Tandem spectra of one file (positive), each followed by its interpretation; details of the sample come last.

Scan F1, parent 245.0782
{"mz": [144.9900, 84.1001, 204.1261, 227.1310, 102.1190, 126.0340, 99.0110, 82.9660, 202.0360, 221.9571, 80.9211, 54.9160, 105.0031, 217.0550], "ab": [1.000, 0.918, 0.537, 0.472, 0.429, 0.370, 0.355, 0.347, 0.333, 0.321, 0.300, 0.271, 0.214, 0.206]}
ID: Best ion formula, uncertain: C12H14NaO4+. Retention time: 536 s.

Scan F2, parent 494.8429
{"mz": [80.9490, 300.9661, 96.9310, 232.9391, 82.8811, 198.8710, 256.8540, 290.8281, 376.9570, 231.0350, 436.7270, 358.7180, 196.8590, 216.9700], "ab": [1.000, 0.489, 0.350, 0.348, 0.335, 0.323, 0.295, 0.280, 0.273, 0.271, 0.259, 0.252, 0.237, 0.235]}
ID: Reads as inorganic or metal-containing ion. Retention time: 535 s.

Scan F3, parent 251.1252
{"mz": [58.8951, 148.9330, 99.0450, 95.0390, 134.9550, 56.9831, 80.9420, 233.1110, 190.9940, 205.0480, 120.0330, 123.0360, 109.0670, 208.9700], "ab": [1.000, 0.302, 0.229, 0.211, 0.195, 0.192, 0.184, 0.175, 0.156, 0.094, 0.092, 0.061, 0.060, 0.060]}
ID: Best ion formula, uncertain: C12H20NaO4+. This ion alone may not settle the call. Some main peaks are unassigned, so the spectrum may be mixed. Retention time: 538 s.

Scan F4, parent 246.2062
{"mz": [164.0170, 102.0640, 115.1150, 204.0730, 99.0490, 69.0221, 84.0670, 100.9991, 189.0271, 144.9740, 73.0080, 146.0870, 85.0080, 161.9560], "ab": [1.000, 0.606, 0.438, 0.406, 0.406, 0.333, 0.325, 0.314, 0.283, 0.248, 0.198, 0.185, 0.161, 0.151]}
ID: Best ion formula, uncertain: C13H28NO3+. Some main peaks are unassigned, so the spectrum may be mixed. Retention time: 538 s.

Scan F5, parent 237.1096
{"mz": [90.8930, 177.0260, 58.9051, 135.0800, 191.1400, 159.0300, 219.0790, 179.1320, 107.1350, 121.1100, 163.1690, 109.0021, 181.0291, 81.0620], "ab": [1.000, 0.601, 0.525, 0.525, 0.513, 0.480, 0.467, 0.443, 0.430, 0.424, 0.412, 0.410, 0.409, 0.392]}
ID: Unknown. Retention time: 535 s.

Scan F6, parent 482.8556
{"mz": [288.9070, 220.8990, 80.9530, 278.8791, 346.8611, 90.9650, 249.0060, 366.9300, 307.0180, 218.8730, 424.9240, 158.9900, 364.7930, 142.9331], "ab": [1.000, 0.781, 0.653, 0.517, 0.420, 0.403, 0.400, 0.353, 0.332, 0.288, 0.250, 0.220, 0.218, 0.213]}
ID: Reads as inorganic or metal-containing ion. Retention time: 535 s.

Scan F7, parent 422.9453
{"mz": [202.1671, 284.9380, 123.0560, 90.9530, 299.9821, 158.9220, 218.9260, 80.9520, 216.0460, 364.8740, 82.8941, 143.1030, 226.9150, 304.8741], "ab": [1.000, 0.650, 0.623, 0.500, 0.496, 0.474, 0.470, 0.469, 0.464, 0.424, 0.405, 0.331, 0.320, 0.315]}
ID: Reads as inorganic or metal-containing ion. Retention time: 539 s.

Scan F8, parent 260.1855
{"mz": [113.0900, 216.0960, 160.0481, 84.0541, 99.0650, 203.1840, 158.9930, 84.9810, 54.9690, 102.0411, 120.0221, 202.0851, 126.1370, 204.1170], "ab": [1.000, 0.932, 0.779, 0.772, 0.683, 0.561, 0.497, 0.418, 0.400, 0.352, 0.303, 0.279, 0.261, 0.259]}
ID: Best ion formula, uncertain: C13H26NO4+. Some main peaks are unassigned, so the spectrum may be mixed. Retention time: 539 s.

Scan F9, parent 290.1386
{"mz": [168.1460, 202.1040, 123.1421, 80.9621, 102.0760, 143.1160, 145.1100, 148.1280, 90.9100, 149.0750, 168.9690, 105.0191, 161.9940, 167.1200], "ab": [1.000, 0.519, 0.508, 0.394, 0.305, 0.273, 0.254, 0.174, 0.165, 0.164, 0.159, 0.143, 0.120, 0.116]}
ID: Best ion formula, uncertain: C16H20NO4+. Some main peaks are unassigned, so the spectrum may be mixed. Retention time: 533 s.

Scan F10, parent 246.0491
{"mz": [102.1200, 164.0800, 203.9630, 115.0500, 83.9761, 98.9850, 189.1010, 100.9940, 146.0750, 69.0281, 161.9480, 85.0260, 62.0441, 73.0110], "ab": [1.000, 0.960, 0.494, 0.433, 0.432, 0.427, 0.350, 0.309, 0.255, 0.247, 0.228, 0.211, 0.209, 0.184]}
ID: Not annotated. Retention time: 540 s.

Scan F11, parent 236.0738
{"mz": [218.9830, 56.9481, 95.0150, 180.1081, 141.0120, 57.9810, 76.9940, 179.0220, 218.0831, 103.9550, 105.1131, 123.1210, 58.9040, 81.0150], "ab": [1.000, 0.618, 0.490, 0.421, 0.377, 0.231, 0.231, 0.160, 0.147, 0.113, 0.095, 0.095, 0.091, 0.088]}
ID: Composition C12H14NO2S+; not identified further. This scan alone may not settle the call. Retention time: 537 s.

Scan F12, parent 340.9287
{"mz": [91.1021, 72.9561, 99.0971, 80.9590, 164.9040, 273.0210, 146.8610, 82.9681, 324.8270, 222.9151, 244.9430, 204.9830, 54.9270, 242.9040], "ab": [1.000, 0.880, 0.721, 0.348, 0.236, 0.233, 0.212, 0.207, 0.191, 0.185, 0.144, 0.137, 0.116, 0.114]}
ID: Reads as inorganic or metal-containing ion. Retention time: 539 s.

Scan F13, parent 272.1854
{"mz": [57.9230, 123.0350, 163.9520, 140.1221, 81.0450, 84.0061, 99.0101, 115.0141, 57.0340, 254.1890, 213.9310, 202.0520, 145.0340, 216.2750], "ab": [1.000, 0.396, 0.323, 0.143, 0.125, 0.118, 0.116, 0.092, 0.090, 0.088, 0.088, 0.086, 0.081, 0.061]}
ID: Composition C14H26NO4+; not identified further. This scan alone may not settle the call. Some main peaks are unassigned, so the spectrum may be mixed. Retention time: 536 s.

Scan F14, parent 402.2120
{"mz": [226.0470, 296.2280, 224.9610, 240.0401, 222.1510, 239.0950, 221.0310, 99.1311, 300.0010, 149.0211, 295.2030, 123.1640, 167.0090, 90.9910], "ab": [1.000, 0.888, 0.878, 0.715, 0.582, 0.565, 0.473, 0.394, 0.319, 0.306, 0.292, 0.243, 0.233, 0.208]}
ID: Best ion formula, uncertain: C19H32NO8+. Some main peaks are unassigned, so the spectrum may be mixed. Retention time: 537 s.

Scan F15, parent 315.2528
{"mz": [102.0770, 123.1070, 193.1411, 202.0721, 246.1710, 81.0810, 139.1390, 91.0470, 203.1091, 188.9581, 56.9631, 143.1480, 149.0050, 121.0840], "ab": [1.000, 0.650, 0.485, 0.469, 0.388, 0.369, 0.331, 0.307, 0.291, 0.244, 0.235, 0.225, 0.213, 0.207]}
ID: Best ion formula, uncertain: C18H35O4+. Some main peaks are unassigned, so the spectrum may be mixed. Retention time: 535 s.

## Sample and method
Sample origin: Homo sapiens
Acquired on: Orbitrap Eclipse
This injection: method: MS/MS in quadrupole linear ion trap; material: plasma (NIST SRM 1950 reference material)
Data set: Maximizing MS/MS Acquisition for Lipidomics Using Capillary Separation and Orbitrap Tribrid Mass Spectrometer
